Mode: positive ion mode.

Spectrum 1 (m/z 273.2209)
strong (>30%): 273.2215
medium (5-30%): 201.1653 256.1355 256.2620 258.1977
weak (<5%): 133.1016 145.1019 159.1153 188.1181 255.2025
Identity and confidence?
Tentative composition C19H29O+. It comes off at 148 s.

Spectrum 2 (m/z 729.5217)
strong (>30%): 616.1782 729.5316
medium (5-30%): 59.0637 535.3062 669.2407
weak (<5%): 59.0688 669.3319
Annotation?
Tentative composition C39H73N2O10+. Another ion of the same compound would help confirm this. It comes off at 150 s.

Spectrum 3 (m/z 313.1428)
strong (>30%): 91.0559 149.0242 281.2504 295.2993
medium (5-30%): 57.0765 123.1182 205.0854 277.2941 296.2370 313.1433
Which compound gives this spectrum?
[M+H]+ of C19H20O4; a weak lead is Benzyl butyl phthalate, CCCCOC(=O)c1ccccc1C(=O)OCc1ccccc1 or something close to it. It comes off at 151 s.

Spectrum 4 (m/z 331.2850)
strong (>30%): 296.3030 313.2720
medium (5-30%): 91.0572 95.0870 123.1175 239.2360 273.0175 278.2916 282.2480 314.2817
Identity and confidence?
C19H39O4+; most likely C19H38O4 as [M+H]+. No structure assigned. Much of the strong signal is not assigned to this ion. It comes off at 154 s.

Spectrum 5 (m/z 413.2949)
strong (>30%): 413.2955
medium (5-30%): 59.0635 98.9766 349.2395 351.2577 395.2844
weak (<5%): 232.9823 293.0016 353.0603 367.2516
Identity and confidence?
Precursor loses H2O to 395.2844, C2H6O to 367.2516. It comes off at 154 s.

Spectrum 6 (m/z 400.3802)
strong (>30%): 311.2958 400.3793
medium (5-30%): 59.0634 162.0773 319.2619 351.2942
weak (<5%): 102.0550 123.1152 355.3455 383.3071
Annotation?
Candidate ion formulas, none certain: C24H50NO3+ 0.41. It comes off at 157 s.

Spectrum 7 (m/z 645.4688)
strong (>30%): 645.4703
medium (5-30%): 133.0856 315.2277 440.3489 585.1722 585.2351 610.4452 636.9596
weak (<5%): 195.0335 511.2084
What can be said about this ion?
Not annotated. It comes off at 157 s.

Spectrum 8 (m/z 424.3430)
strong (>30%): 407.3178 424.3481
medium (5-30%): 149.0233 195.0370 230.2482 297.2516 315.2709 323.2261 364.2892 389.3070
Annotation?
Precursor loses NH3 to 407.3178, H2O + NH3 to 389.3070. It comes off at 172 s.

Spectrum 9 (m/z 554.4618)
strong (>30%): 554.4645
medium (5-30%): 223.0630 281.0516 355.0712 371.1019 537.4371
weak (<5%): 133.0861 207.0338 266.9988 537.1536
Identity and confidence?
Precursor loses NH3 to 537.4371. It comes off at 173 s.

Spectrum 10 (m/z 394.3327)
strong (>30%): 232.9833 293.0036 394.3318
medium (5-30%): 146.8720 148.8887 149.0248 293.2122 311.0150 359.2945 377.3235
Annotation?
Tentative composition C24H44NO3+. Much of the strong signal is not assigned to this ion. It comes off at 176 s.

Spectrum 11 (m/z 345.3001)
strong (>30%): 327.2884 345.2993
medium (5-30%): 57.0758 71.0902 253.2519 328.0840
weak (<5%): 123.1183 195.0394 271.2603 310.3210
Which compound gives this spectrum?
Likely the lipid MG 17:0 (C20H40O4, [M+H]+). A better scan would help confirm this. It comes off at 179 s.
Assigned peaks: 123.1183 C9H15+; 253.2519 C17H33O+ (C3H8O3 lost); 327.2884 C20H39O3+ (H2O lost); 345.2993 C20H41O4+ precursor

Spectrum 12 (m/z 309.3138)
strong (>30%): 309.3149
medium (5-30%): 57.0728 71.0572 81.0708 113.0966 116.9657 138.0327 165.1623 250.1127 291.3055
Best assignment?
Small ions: 81.0708 C6H9+. It comes off at 184 s.

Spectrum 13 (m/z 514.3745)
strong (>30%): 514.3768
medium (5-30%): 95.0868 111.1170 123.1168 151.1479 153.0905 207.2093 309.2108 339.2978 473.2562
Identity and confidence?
Tentative composition C28H52NO7+. It comes off at 184 s.
Assigned peaks: 95.0868 C7H11+; 111.1170 C8H15+; 123.1168 C9H15+; 151.1479 C11H19+; 153.0905 C9H13O2+; 514.3768 C28H52NO7+ precursor

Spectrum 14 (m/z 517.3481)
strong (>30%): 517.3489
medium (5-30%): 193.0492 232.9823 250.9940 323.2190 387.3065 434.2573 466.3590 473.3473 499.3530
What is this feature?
Not annotated. It comes off at 185 s.

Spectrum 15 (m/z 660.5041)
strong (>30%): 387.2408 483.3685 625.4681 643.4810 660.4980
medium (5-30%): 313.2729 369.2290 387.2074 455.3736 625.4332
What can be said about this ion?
Precursor loses NH3 to 643.4810, H2O + NH3 to 625.4681. It comes off at 185 s.

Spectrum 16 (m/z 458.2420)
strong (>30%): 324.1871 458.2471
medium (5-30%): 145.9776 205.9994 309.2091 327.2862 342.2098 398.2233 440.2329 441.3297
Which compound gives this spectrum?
Precursor loses H2O to 440.2329, C2H4O2 to 398.2233. It comes off at 187 s.

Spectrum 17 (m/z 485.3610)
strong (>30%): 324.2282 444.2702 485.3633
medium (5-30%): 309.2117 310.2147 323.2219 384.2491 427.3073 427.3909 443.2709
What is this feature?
Tentative composition C29H50NaO4+. Another ion of the same compound would help confirm this. It comes off at 187 s.

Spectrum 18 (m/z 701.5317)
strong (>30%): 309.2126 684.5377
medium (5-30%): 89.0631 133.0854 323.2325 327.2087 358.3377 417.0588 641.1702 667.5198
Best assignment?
Tentative composition C38H73N2O9+. Another ion of the same compound would help confirm this. It comes off at 187 s.

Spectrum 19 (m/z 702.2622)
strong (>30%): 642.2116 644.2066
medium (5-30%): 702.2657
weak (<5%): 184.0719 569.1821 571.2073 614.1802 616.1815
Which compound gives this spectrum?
Tentative composition C38H42Cl2N5O4+. Likely class: Indoles and derivatives. It comes off at 196 s.
Structure candidates for C38H41Cl2N5O4 [M+H]+, most likely first: Cc1cc(OCCCc2c3n(c4c(C5C(C)NNC5C)c(Cl)ccc24)CCCN(c2cc(C(=O)O)cc4c2ccn4C)C3=O)cc(C)c1Cl (22%); Cc1cc(OCCCc2c3n(c4c(C5C(C)NNC5C)c(Cl)ccc24)CCCN(c2cc(C(=O)O)c4ccn(C)c4c2)C3=O)cc(C)c1Cl (10%); Cc1cc(OCCCc2c3n(c4c(C5C(C)NNC5C)c(Cl)ccc24)C(C)CN(c2cc(C(=O)O)c4ccn(C)c4c2)C3=O)cc(C)c1Cl (6%); Cc1cc(OCCCc2c3n(c4c(C5C(C)NNC5C)c(Cl)ccc24)C(C)CN(c2cc(C(=O)O)cc4c2ccn4C)C3=O)cc(C)c1Cl (5%); Cc1cc(OCCCc2c3n(c4c(C5C(C)NNC5C)c(Cl)ccc24)C(C)CN(c2cn(C)c4cc(C(=O)O)ccc24)C3=O)cc(C)c1Cl (4%); none of these (53%)
Assigned peaks: 571.2073 C33H33Cl2N4O+; 644.2066 C36H36Cl2N3O4+ (C2H6N2 lost); 702.2657 C38H42Cl2N5O4+ precursor

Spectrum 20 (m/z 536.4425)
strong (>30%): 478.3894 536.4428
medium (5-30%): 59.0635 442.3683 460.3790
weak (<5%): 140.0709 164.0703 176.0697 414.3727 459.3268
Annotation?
Candidate ion formulas, none certain: C31H58N3O4+ 0.34. It comes off at 197 s.

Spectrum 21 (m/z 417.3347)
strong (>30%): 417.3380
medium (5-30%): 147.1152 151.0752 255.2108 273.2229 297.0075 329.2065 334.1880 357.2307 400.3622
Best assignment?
C27H45O3+; most likely C27H44O3 as [M+H]+. No structure assigned. It comes off at 202 s.

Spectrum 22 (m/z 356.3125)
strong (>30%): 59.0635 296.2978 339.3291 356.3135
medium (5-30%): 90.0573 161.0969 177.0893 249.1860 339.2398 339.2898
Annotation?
Unknown. It comes off at 212 s.

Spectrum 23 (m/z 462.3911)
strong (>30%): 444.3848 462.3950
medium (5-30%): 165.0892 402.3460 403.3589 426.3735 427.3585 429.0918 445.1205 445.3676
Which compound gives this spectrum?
Tentative composition C29H52NO3+. It comes off at 215 s.
Assigned peaks: 403.3589 C27H47O2+ (C2H5NO lost); 426.3735 C29H48NO+ (2 H2O lost); 427.3585 C29H47O2+ (H2O + NH3 lost); 444.3848 C29H50NO2+ (H2O lost); 445.3676 C29H49O3+ (NH3 lost); 462.3950 C29H52NO3+ precursor

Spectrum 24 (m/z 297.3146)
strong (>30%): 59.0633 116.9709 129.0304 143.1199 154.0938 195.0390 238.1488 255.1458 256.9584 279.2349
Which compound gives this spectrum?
Unassigned. It comes off at 217 s.

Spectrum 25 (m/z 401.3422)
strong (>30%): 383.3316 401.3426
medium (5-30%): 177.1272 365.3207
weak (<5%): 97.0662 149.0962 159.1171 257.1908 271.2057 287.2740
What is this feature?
[M+H]+ of C27H44O2; best candidate, uncertain: 7-alpha-hydroxy-4-cholesten-3-one, CC(C)CCCC(C)C1CCC2C3C(O)CC4=CC(=O)CCC4(C)C3CCC12C. Likely class: Steroids and steroid derivatives. It comes off at 218 s.
Structure candidates for C27H44O2 [M+H]+, most likely first: 7-alpha-hydroxy-4-cholesten-3-one, CC(C)CCCC(C)C1CCC2C3C(O)CC4=CC(=O)CCC4(C)C3CCC12C (52%); CC(C)CCCC(C)C1CC(O)C2C3CC=C4CC(=O)CCC4(C)C3CCC12C (7%); CC(C)CCCC(C)C1CCC2C3CCC4=CC(=O)CCC4(C)C3C(O)CC12C (5%); CC(C)CCCC(C)C1CCC2C3CC(O)C4=CC(=O)CCC4(C)C3CCC12C (5%); alfacalcidol, C=C1C(=CC=C2CCCC3(C)C2CCC3C(C)CCCC(C)C)CC(O)CC1O (4%); none of these (27%)
Assigned peaks: 97.0662 C6H9O+; 149.0962 C10H13O+; 159.1171 C12H15+; 177.1272 C12H17O+; 257.1908 C18H25O+; 271.2057 C19H27O+; 287.2740 C21H35+; 365.3207 C27H41+ (2 H2O lost); 383.3316 C27H43O+ (H2O lost); 401.3426 C27H45O2+ precursor

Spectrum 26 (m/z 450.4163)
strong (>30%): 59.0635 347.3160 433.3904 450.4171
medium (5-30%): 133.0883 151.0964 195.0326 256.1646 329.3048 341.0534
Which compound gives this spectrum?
Tentative composition C25H56NO5+. It comes off at 223 s.
Assigned peaks: 151.0964 C6H15O4+; 347.3160 C20H43O4+; 433.3904 C25H53O5+ (NH3 lost); 450.4171 C25H56NO5+ precursor

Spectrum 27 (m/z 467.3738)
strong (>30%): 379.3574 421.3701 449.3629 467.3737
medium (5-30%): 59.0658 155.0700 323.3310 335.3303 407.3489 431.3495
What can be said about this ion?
Precursor loses H2O to 449.3629, CH2O2 to 421.3701, C5H8O4 to 335.3303. It comes off at 225 s.

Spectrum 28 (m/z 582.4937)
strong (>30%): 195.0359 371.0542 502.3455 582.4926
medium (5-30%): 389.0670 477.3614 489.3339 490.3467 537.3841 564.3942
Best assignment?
No annotation. It comes off at 228 s.

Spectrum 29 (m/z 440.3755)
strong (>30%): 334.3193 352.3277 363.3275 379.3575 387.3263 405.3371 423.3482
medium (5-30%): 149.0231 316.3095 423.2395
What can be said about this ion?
Precursor loses NH3 to 423.3482, H2O + NH3 to 405.3371. Candidate ion formulas, none certain: C26H50NO4+ 0.76. Under C26H50NO4+: fragment formulas: 423.3482 C26H47O4+, 405.3371 C26H45O3+, 387.3263 C26H43O2+, 379.3575 C25H47O2+, 363.3275 C24H43O2+. It comes off at 230 s.

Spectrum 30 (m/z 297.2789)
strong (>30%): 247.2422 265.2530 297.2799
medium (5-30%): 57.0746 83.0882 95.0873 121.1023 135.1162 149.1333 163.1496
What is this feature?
The ion is C19H37O2+. It comes off at 234 s.
Assigned peaks: 121.1023 C9H13+; 135.1162 C10H15+; 149.1333 C11H17+; 163.1496 C12H19+; 247.2422 C18H31+ (CH6O2 lost); 265.2530 C18H33O+ (CH4O lost); 297.2799 C19H37O2+ precursor

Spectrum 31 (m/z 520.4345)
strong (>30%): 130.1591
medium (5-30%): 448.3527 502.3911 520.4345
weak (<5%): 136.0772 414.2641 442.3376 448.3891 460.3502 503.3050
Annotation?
Small ions: 130.1591 C8H20N+. Candidate ion formulas, none certain: C32H58NO4+ 0.39. It comes off at 239 s.

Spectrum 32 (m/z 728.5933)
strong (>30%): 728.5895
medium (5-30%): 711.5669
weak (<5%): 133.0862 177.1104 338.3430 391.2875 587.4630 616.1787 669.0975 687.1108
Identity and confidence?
Precursor loses NH3 to 711.5669. Candidate ion formulas, none certain: C44H78N3O5+ 0.17. It comes off at 244 s.

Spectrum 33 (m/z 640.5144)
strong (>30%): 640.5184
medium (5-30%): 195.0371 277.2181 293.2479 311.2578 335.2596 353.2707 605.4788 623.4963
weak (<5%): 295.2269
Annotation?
Precursor loses H2O + NH3 to 605.4788. It comes off at 256 s.

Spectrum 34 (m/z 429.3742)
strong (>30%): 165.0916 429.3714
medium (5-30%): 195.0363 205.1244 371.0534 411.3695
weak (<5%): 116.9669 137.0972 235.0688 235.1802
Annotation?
Small ions: 137.0972 C9H13O+. Candidate ion formulas, none certain: C29H49O2+ 0.46. It comes off at 259 s.

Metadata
Sample origin: Homo sapiens
This injection: method: QTOF positive mode; material: white subcutaneous adipose tissue
Data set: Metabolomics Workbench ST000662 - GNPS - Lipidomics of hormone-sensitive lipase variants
Tags: Metabolomics Workbench, ST000662, MS analysis
MassIVE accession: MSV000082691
